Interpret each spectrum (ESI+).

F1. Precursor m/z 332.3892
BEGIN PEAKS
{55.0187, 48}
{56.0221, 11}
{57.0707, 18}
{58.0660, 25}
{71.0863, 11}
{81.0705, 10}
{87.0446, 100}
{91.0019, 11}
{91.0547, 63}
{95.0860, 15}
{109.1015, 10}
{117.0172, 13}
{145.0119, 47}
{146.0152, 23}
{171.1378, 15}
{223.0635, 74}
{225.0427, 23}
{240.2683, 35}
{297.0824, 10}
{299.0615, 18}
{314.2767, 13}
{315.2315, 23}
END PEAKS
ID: Fragments with one fitting formula: 109.1015 C8H13+, 95.0860 C7H11+, 91.0547 C7H7+, 87.0446 C4H7O2+, 81.0705 C6H9+, 71.0863 C5H11+, 58.0660 C3H8N+, 57.0707 C4H9+. Possible markers: 91.0547 (benzyl or tropylium). Energy setting: 25.

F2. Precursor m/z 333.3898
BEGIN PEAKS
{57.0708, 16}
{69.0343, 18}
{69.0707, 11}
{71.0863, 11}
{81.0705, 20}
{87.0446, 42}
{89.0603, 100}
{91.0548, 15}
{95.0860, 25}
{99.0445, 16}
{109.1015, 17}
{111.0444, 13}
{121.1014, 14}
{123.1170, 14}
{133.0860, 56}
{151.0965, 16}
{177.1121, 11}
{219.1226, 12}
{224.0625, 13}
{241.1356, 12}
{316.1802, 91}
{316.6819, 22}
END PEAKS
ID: Fragments with one fitting formula: 111.0444 C6H7O2+, 109.1015 C8H13+, 99.0445 C5H7O2+, 95.0860 C7H11+, 91.0548 C7H7+, 89.0603 C4H9O2+, 87.0446 C4H7O2+, 81.0705 C6H9+, 71.0863 C5H11+, 69.0707 C5H9+, 69.0343 C4H5O+, 57.0708 C4H9+. Possible markers: 89.0603 (polyethylene glycol unit). Energy setting: 25.

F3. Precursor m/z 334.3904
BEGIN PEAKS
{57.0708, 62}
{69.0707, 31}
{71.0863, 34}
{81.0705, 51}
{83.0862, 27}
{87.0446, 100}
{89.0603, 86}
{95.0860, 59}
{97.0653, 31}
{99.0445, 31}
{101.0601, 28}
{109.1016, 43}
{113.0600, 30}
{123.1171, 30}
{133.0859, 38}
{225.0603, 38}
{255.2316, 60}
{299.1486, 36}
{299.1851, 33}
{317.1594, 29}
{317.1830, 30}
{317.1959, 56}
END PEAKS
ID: Fragments with one fitting formula: 109.1016 C8H13+, 101.0601 C5H9O2+, 99.0445 C5H7O2+, 97.0653 C6H9O+, 95.0860 C7H11+, 89.0603 C4H9O2+, 87.0446 C4H7O2+, 83.0862 C6H11+, 81.0705 C6H9+, 71.0863 C5H11+, 69.0707 C5H9+. Possible markers: 89.0603 (polyethylene glycol unit). Energy setting: 25.

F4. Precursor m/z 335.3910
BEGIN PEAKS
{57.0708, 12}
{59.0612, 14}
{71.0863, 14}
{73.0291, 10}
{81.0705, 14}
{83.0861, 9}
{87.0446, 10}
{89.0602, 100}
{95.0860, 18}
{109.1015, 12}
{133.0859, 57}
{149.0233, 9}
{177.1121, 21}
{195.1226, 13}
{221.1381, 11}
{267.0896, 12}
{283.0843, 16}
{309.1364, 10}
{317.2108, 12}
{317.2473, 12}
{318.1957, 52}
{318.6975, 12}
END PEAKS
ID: Fragments with one fitting formula: 109.1015 C8H13+, 95.0860 C7H11+, 89.0602 C4H9O2+, 87.0446 C4H7O2+, 83.0861 C6H11+, 81.0705 C6H9+, 73.0291 C3H5O2+, 71.0863 C5H11+, 59.0612 C2H7N2+, 57.0708 C4H9+. Possible markers: 89.0602 (polyethylene glycol unit). Energy setting: 25.

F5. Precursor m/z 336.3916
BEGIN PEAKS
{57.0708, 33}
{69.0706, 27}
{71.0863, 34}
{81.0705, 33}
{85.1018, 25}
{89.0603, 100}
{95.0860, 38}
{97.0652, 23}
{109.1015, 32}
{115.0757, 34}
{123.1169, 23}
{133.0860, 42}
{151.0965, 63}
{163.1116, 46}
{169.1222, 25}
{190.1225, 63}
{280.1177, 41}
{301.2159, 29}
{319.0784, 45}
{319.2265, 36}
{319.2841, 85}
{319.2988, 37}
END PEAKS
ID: Fragments with one fitting formula: 109.1015 C8H13+, 97.0652 C6H9O+, 95.0860 C7H11+, 89.0603 C4H9O2+, 85.1018 C6H13+, 81.0705 C6H9+, 71.0863 C5H11+, 69.0706 C5H9+. Possible markers: 89.0603 (polyethylene glycol unit). Energy setting: 25.

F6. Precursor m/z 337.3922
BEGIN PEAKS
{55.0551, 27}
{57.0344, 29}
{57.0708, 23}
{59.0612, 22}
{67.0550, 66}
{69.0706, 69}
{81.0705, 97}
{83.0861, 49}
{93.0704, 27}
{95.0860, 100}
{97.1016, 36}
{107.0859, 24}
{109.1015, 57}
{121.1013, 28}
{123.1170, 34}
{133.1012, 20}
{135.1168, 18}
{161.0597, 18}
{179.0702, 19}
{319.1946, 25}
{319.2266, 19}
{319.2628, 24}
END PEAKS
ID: Fragments with one fitting formula: 109.1015 C8H13+, 107.0859 C8H11+, 97.1016 C7H13+, 95.0860 C7H11+, 93.0704 C7H9+, 83.0861 C6H11+, 81.0705 C6H9+, 69.0706 C5H9+, 67.0550 C5H7+, 59.0612 C2H7N2+, 57.0708 C4H9+, 57.0344 C3H5O+. Energy setting: 25.

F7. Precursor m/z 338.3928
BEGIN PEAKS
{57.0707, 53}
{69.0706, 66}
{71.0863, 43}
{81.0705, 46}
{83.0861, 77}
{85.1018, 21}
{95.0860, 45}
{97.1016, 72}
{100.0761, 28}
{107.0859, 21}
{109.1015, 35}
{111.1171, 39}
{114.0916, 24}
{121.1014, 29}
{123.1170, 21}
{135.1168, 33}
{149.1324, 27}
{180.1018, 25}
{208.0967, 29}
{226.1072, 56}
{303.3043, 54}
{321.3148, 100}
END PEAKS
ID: Fragments with one fitting formula: 109.1015 C8H13+, 107.0859 C8H11+, 100.0761 C5H10NO+, 97.1016 C7H13+, 95.0860 C7H11+, 85.1018 C6H13+, 83.0861 C6H11+, 81.0705 C6H9+, 71.0863 C5H11+, 69.0706 C5H9+, 57.0707 C4H9+. Energy setting: 25.

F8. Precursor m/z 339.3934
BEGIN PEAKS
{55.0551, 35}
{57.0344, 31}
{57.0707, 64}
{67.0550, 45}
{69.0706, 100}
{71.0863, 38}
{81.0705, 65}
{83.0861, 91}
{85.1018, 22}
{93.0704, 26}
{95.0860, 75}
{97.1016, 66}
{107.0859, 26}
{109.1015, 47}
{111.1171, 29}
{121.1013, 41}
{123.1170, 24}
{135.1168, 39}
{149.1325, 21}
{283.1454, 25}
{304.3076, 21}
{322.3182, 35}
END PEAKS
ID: Fragments with one fitting formula: 111.1171 C8H15+, 109.1015 C8H13+, 107.0859 C8H11+, 97.1016 C7H13+, 95.0860 C7H11+, 93.0704 C7H9+, 85.1018 C6H13+, 83.0861 C6H11+, 81.0705 C6H9+, 71.0863 C5H11+, 69.0706 C5H9+, 67.0550 C5H7+, 57.0707 C4H9+, 57.0344 C3H5O+. Energy setting: 25.

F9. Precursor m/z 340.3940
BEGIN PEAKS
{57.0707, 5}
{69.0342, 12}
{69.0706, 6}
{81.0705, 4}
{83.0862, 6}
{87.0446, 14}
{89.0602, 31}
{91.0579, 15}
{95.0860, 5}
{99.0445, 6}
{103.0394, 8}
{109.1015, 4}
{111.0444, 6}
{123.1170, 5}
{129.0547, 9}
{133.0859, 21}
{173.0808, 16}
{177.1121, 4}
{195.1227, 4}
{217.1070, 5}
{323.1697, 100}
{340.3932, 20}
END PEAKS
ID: Fragments with one fitting formula: 111.0444 C6H7O2+, 103.0394 C4H7O3+, 99.0445 C5H7O2+, 89.0602 C4H9O2+, 87.0446 C4H7O2+, 83.0862 C6H11+, 69.0706 C5H9+, 69.0342 C4H5O+, 57.0707 C4H9+. Possible markers: 89.0602 (polyethylene glycol unit). Energy setting: 25.

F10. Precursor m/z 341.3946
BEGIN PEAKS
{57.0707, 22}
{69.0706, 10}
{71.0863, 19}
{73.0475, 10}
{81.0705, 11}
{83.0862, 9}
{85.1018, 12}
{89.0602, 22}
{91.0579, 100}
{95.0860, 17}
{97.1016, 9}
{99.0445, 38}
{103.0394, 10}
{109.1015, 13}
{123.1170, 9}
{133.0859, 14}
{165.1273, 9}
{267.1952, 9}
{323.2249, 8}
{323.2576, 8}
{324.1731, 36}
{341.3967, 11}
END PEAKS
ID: Fragments with one fitting formula: 109.1015 C8H13+, 103.0394 C4H7O3+, 99.0445 C5H7O2+, 97.1016 C7H13+, 95.0860 C7H11+, 89.0602 C4H9O2+, 85.1018 C6H13+, 83.0862 C6H11+, 81.0705 C6H9+, 71.0863 C5H11+, 69.0706 C5H9+, 57.0707 C4H9+. Possible markers: 89.0602 (polyethylene glycol unit). Energy setting: 25.

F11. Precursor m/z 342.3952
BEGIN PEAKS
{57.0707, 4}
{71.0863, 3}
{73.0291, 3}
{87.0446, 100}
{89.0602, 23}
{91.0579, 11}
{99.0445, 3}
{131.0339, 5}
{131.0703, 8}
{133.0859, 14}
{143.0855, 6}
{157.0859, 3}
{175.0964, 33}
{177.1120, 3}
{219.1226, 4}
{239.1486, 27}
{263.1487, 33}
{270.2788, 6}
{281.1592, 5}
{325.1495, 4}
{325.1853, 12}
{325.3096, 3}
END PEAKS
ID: Fragments with one fitting formula: 89.0602 C4H9O2+, 87.0446 C4H7O2+. Possible markers: 89.0602 (polyethylene glycol unit). Energy setting: 25.

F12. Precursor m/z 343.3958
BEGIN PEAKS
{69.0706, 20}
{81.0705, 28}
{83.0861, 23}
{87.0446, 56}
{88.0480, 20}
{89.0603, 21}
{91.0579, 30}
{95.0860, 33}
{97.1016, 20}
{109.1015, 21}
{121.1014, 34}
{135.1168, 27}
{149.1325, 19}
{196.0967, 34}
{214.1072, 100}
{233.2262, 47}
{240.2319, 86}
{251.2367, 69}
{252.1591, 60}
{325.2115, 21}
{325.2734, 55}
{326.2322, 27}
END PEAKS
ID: Fragments with one fitting formula: 109.1015 C8H13+, 97.1016 C7H13+, 95.0860 C7H11+, 89.0603 C4H9O2+, 87.0446 C4H7O2+, 83.0861 C6H11+, 81.0705 C6H9+, 69.0706 C5H9+. Possible markers: 89.0603 (polyethylene glycol unit). Energy setting: 25.

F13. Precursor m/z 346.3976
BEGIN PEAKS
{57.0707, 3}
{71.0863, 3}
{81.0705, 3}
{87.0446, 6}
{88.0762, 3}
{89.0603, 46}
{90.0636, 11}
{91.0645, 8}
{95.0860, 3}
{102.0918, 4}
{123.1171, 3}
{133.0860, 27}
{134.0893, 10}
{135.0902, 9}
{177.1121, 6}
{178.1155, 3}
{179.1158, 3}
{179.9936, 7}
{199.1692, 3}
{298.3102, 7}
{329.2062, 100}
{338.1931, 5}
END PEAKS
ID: Fragments with one fitting formula: 89.0603 C4H9O2+, 87.0446 C4H7O2+. Possible markers: 89.0603 (polyethylene glycol unit). Energy setting: 25.

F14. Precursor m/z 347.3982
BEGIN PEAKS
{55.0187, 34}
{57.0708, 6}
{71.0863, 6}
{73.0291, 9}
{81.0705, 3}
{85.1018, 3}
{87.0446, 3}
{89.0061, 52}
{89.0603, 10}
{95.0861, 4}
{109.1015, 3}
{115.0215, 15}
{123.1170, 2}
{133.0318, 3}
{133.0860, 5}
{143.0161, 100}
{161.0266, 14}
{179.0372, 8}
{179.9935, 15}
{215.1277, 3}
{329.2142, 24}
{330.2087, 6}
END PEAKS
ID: Fragments with one fitting formula: 89.0603 C4H9O2+, 73.0291 C3H5O2+, 71.0863 C5H11+, 57.0708 C4H9+. Energy setting: 25.

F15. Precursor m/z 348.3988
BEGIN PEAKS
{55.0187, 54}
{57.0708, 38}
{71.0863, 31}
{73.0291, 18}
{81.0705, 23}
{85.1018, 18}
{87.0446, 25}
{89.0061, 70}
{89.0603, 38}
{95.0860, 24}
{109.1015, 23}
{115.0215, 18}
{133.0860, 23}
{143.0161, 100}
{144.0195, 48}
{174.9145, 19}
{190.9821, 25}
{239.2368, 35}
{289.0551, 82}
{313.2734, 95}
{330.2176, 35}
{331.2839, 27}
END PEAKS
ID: Fragments with one fitting formula: 109.1015 C8H13+, 95.0860 C7H11+, 89.0603 C4H9O2+, 87.0446 C4H7O2+, 85.1018 C6H13+, 81.0705 C6H9+, 73.0291 C3H5O2+, 71.0863 C5H11+. Possible markers: 89.0603 (polyethylene glycol unit). Energy setting: 25.

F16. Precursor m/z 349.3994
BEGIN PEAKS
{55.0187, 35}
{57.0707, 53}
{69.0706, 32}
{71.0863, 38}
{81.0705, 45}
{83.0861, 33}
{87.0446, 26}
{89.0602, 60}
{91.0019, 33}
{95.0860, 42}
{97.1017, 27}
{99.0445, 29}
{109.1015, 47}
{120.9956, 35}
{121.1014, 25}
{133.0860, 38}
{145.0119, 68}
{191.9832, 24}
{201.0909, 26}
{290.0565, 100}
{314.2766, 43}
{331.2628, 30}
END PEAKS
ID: Fragments with one fitting formula: 109.1015 C8H13+, 99.0445 C5H7O2+, 97.1017 C7H13+, 95.0860 C7H11+, 89.0602 C4H9O2+, 87.0446 C4H7O2+, 83.0861 C6H11+, 81.0705 C6H9+, 71.0863 C5H11+, 69.0706 C5H9+, 57.0707 C4H9+. Possible markers: 89.0602 (polyethylene glycol unit). Energy setting: 25.

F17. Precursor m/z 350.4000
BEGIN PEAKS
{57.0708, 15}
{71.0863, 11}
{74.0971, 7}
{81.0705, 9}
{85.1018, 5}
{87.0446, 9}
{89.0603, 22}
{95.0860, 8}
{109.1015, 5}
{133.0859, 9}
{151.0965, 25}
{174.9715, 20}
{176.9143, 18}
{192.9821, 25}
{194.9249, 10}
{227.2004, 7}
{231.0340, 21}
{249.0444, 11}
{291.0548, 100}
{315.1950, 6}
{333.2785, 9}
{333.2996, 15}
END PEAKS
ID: Fragments with one fitting formula: 109.1015 C8H13+, 95.0860 C7H11+, 89.0603 C4H9O2+, 87.0446 C4H7O2+, 85.1018 C6H13+, 81.0705 C6H9+, 74.0971 C4H12N+, 71.0863 C5H11+. Possible markers: 89.0603 (polyethylene glycol unit). Energy setting: 25.

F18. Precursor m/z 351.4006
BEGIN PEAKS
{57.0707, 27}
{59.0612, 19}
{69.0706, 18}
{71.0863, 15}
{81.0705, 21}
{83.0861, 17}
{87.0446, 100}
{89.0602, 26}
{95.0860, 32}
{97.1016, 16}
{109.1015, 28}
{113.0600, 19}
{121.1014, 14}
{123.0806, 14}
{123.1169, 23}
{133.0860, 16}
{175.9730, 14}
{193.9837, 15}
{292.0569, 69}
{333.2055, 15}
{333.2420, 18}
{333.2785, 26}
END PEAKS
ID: Fragments with one fitting formula: 109.1015 C8H13+, 97.1016 C7H13+, 95.0860 C7H11+, 89.0602 C4H9O2+, 87.0446 C4H7O2+, 83.0861 C6H11+, 81.0705 C6H9+, 71.0863 C5H11+, 69.0706 C5H9+, 59.0612 C2H7N2+, 57.0707 C4H9+. Possible markers: 89.0602 (polyethylene glycol unit). Energy setting: 25.

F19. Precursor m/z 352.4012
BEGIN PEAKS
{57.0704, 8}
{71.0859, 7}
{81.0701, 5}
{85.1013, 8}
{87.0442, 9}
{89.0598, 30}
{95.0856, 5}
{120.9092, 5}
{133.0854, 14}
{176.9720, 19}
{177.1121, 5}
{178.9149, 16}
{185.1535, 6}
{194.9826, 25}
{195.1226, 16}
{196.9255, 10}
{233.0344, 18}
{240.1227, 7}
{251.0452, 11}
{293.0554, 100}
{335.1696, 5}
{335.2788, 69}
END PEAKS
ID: Fragments with one fitting formula: 87.0442 C4H7O2+, 85.1013 C6H13+, 71.0859 C5H11+, 57.0704 C4H9+. Energy setting: 25.

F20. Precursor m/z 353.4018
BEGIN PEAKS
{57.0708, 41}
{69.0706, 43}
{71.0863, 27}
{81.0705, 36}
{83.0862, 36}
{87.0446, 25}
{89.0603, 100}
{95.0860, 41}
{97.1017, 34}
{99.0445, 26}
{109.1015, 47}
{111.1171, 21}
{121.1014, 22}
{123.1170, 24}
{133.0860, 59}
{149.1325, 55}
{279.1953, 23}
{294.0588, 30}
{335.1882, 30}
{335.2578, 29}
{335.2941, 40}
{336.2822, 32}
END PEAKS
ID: Fragments with one fitting formula: 111.1171 C8H15+, 109.1015 C8H13+, 99.0445 C5H7O2+, 97.1017 C7H13+, 95.0860 C7H11+, 89.0603 C4H9O2+, 87.0446 C4H7O2+, 83.0862 C6H11+, 81.0705 C6H9+, 71.0863 C5H11+, 69.0706 C5H9+. Possible markers: 89.0603 (polyethylene glycol unit). Energy setting: 25.

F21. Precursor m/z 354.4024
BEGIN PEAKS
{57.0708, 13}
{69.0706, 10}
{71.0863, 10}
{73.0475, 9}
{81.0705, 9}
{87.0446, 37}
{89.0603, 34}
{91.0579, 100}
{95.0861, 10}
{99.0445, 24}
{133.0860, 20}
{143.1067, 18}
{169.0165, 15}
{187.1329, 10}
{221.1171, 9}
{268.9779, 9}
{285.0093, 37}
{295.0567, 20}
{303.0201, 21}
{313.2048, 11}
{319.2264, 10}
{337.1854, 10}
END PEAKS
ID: Fragments with one fitting formula: 99.0445 C5H7O2+, 95.0861 C7H11+, 89.0603 C4H9O2+, 87.0446 C4H7O2+, 81.0705 C6H9+, 71.0863 C5H11+, 69.0706 C5H9+. Possible markers: 89.0603 (polyethylene glycol unit). Energy setting: 25.

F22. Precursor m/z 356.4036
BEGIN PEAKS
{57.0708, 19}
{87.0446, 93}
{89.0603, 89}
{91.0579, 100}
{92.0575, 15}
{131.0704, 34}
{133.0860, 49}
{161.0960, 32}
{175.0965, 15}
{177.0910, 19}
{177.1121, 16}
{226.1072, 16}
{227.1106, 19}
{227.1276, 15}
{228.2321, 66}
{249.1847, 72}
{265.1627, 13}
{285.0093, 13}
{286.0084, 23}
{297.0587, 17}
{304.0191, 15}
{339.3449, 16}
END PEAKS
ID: Fragments with one fitting formula: 89.0603 C4H9O2+, 87.0446 C4H7O2+. Possible markers: 89.0603 (polyethylene glycol unit). Energy setting: 25.

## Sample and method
Sample origin: Mus musculus
Acquired on: Thermo Q Exactive Plus Orbitrap
Time: 12 weeks
Treatment: 50 nm polystyrene nanoplastic
Material: liver
Dose: 100 mg/kg body weight weekly
Run details: chromatography: None (Direct infusion); condition: 50 nm
Title: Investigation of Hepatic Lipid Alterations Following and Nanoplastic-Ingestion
